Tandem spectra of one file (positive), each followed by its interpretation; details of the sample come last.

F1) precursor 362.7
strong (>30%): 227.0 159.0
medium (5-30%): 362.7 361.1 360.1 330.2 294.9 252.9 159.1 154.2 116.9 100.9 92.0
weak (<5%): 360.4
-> Likely inorganic or metal-containing ion. Estimated probability 0.65. tR 9.1 min.

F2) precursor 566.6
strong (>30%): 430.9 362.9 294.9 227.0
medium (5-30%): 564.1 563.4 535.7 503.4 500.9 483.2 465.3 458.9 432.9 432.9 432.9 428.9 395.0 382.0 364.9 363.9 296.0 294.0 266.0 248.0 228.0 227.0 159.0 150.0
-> Likely inorganic or metal-containing ion. Estimated probability 0.65. tR 9.1 min.

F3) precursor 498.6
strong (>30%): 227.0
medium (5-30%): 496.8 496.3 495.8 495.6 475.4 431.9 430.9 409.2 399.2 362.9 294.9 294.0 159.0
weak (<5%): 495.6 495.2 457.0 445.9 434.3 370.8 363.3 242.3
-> Likely inorganic or metal-containing ion. Estimated probability 0.65. tR 9.9 min.

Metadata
Species: Homo sapiens
Mass spectrometer: maXis
Study design: Skin swabs from many body sites of two healthy volunteers were analysed by LC-MS/MS to map the molecular composition of the skin surface in 3D. Beauty products used by the subjects and blanks are also included.
Clinical group: healthy
Method: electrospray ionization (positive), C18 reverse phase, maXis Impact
Material: skin swab
Extract: ethanol-water (1:1)
Project: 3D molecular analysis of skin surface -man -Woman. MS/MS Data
